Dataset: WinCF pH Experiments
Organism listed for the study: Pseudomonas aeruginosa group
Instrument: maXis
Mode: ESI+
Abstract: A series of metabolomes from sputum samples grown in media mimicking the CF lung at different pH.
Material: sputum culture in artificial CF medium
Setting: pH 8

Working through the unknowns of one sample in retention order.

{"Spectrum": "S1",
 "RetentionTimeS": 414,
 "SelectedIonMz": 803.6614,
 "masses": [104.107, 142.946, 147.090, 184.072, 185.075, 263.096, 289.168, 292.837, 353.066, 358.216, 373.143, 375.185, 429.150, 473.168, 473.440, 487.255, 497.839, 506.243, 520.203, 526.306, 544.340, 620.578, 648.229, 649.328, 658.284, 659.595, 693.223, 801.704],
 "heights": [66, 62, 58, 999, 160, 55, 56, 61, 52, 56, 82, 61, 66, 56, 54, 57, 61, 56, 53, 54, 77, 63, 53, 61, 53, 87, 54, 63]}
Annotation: Probably SM 40:1;O3, C45H91N2O7P, as [M+H]+.
Peaks:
  104.107 C5H14NO+
  184.072 C5H15NO4P+
  620.578 C43H74NO+

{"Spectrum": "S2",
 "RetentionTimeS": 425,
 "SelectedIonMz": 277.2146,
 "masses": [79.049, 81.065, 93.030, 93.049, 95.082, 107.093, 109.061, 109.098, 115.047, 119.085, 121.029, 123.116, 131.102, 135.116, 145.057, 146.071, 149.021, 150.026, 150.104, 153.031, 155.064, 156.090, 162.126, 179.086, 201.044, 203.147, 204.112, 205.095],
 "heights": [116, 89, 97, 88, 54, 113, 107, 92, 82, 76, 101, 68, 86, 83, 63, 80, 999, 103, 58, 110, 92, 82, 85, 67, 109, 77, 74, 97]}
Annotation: Tentative composition C18H29O2+. A better scan would help confirm this. Some main peaks are unassigned, so the spectrum may be mixed.

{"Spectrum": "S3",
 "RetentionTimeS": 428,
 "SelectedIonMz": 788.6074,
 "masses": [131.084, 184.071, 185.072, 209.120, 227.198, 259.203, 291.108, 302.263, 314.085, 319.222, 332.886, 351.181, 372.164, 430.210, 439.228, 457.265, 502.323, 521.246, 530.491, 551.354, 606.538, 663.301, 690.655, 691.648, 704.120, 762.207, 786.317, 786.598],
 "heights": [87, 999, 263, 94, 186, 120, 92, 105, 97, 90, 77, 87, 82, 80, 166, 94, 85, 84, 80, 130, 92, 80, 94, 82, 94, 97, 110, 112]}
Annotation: Tentative composition C44H85NO8P+. The selected precursor is its M+2 isotope peak.

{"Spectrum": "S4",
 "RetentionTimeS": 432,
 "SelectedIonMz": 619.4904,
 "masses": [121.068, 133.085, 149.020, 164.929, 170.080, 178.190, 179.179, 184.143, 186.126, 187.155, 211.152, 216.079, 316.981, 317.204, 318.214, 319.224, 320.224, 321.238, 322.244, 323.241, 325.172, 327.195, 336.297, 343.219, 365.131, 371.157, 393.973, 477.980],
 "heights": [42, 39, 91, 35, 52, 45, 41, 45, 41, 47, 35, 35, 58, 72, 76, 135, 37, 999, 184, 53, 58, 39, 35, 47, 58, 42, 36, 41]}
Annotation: Tentative composition C36H68NaO6+. A better scan would help confirm this.
Peaks:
  179.179 C13H23+
  319.224 C18H32NaO3+
  321.238 C18H34NaO3+

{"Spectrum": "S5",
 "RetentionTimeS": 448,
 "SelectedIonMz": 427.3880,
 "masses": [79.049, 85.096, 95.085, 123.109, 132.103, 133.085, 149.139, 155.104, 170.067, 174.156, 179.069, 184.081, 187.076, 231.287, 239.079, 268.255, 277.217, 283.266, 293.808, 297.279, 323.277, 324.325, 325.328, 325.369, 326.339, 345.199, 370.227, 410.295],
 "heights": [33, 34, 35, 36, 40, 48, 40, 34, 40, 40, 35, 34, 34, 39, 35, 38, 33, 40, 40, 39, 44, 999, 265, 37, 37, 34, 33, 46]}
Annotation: Likely formula C25H50N2O3 ([M+H]+, ion C25H51N2O3+). A better scan would help confirm this.
Ranked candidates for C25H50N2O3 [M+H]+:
  carboxymethyl-dimethyl-[3-(octadecanoylamino)propyl]azanium, CCCCCCCCCCCCCCCCCC(=O)NCCC[N+](C)(C)CC(=O)[O-], p=0.35
  CC(C)CCCCCCCCCCCCCCC(=O)NCCC[N+](C)(C)CC(=O)[O-], p=0.05
  none of these, p=0.60
Peaks:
  324.325 C21H42NO+

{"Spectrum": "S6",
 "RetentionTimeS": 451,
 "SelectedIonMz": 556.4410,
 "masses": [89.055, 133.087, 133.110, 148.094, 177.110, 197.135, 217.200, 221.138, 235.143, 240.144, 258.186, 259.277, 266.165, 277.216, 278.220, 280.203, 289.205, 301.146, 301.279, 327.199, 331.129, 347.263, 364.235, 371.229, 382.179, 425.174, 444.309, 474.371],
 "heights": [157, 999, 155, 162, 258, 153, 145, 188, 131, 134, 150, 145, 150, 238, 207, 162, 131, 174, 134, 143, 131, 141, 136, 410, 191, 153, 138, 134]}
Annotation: Likely formula C28H58O9 ([M+NH4]+, ion C28H62NO9+).

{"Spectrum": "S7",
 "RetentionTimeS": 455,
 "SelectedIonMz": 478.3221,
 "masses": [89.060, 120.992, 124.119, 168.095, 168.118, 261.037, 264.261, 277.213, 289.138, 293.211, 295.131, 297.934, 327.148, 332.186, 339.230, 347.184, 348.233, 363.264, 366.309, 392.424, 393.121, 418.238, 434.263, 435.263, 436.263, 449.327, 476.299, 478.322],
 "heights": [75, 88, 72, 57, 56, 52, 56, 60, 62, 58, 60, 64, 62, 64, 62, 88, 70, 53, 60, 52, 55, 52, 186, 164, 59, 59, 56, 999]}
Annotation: Tentative composition C33H40N3+. A better scan would help confirm this.

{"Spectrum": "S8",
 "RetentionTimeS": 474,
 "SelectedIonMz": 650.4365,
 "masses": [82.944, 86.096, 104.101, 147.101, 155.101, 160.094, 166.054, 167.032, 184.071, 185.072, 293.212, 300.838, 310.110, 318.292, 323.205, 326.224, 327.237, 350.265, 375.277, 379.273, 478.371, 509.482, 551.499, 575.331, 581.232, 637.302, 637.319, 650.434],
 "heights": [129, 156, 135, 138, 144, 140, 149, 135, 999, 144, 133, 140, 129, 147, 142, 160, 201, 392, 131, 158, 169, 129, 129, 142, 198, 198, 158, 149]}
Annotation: Tentative composition C33H65NO9P+. A better scan would help confirm this.

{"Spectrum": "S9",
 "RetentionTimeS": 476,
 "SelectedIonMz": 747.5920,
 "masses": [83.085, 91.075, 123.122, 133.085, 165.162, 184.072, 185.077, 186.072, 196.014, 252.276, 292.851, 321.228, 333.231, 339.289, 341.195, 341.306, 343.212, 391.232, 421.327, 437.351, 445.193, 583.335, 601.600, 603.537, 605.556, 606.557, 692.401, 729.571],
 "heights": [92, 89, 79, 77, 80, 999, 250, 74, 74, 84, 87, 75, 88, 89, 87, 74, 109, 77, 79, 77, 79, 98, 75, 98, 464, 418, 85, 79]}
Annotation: Low-mass fragments fit 91.075 C4H11O2+, 83.085 C6H11+.

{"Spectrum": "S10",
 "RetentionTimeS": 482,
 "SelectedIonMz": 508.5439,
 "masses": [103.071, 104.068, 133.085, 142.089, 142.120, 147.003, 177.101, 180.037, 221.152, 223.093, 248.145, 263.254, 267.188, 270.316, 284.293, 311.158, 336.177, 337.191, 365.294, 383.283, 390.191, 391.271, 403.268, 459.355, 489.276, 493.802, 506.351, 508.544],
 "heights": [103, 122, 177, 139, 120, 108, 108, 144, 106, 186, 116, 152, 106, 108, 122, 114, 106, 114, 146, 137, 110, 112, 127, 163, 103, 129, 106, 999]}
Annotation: Tentative composition C34H70NO+. A better scan would help confirm this. Some main peaks are unassigned, so the spectrum may be mixed.

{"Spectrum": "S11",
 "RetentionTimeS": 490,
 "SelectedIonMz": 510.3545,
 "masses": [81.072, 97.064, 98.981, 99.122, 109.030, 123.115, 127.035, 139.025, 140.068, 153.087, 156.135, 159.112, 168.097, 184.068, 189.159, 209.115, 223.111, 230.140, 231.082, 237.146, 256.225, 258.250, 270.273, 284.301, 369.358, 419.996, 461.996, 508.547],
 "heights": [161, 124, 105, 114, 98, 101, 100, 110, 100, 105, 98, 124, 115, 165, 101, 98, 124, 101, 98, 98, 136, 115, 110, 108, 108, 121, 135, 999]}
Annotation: The ion is C25H53NO7P+. A better scan would help confirm this. Some main peaks are unassigned, so the spectrum may be mixed.

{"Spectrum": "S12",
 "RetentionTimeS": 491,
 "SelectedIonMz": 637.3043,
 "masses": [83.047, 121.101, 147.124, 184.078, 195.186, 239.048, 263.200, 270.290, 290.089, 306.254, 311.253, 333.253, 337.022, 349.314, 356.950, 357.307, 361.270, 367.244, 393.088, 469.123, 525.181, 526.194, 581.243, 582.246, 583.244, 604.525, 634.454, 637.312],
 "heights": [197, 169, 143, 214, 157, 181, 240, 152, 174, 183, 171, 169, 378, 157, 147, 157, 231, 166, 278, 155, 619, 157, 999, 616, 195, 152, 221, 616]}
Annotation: Precursor loses C4H8 to 581.243. Low-mass fragments fit 147.124 C5H15N4O+, 121.101 C9H13+.

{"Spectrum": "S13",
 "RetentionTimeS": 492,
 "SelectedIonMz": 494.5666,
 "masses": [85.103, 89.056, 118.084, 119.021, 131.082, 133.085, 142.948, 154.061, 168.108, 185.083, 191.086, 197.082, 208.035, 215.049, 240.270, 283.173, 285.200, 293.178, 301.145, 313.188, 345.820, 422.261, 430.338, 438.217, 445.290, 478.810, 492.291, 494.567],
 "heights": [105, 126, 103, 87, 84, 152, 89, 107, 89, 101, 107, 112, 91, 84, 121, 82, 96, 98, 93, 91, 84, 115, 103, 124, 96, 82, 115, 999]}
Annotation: Tentative composition C34H72N+. Some main peaks are unassigned, so the spectrum may be mixed.

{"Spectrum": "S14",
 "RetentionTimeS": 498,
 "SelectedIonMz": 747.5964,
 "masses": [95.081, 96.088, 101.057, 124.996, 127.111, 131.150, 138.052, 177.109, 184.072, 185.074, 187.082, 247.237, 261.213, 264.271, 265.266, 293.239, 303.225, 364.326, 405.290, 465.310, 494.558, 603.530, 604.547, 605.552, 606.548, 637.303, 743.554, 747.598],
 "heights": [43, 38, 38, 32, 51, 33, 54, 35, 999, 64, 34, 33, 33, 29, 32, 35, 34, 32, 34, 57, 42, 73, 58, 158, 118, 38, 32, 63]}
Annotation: A weak lead: SM 36:1;O3, C41H83N2O7P, [M+H]+. A better scan would help confirm this.
Peaks:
  127.111 C8H15O+
  184.072 C5H15NO4P+
  465.310 C22H46N2O6P+
  606.548 C38H72NO4+
  747.598 C41H84N2O7P+ precursor

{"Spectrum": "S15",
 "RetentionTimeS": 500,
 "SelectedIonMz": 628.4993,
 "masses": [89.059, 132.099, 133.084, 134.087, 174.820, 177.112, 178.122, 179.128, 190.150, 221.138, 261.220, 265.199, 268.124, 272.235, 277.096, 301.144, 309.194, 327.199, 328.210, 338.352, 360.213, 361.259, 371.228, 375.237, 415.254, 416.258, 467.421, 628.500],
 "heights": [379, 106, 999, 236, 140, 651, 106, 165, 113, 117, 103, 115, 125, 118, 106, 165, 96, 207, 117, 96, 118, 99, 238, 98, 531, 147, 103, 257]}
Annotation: Likely formula C32H66O10 ([M+NH4]+, ion C32H70NO10+).
Ranked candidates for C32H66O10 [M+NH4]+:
  CCCCCCCCCCCCCCOCCOCCOCCOCCOCCOCCOCCOCCOCCO, p=0.44
  CC(C)(C)OCCCCCCCCCCCCOCCOCCOCCOCCOCCOCCOCCOCCO, p=0.05
  none of these, p=0.51
Peaks:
  89.059 C4H9O2+
  177.112 C8H17O4+
  178.122 C11H16NO+
  179.128 C8H19O4+
  221.138 C10H21O5+
  261.220 C18H29O+
  327.199 C14H31O8+
  328.210 C17H30NO5+
  371.228 C16H35O9+
  415.254 C18H39O10+
  628.500 C32H70NO10+ precursor

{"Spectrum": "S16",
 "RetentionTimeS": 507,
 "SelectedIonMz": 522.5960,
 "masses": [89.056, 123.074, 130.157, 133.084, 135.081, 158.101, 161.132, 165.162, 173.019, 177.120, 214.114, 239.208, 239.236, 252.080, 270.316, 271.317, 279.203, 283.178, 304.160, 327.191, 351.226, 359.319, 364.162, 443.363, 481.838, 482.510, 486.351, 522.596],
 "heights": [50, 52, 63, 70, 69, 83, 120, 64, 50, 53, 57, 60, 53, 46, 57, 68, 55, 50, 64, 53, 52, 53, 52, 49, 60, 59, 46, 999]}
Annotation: Tentative composition C36H76N+.

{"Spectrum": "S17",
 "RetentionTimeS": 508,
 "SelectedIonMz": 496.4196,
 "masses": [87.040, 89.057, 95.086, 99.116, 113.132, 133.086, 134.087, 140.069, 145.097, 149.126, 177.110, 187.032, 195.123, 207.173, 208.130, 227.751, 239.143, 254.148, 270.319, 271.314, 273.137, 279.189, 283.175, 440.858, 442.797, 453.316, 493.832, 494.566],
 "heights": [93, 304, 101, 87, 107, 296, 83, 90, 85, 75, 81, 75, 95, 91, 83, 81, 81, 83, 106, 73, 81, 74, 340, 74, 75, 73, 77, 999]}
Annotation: Likely formula C26H54O7 ([M+NH4]+, ion C26H58NO7+).

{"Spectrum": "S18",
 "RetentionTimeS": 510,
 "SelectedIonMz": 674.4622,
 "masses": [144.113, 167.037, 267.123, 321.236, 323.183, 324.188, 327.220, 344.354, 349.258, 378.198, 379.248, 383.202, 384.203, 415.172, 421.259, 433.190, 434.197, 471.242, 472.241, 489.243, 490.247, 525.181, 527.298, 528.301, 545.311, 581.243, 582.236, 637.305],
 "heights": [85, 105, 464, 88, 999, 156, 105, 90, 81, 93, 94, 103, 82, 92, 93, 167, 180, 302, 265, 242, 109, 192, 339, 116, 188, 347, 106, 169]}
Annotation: Tentative composition C39H64NO8+. This ion alone may not settle the call.

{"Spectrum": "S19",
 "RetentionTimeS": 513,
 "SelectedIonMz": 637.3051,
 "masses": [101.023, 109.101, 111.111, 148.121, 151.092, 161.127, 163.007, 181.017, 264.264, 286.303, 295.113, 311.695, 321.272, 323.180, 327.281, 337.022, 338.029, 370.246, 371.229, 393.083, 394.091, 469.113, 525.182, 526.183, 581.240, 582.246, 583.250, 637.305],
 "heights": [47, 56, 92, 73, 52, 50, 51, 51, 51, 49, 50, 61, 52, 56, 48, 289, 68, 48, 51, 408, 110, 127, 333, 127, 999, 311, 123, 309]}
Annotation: Precursor loses C4H8 to 581.240. Low-mass fragments fit 109.101 C8H13+. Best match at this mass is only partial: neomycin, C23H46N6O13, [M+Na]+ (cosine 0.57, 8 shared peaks).
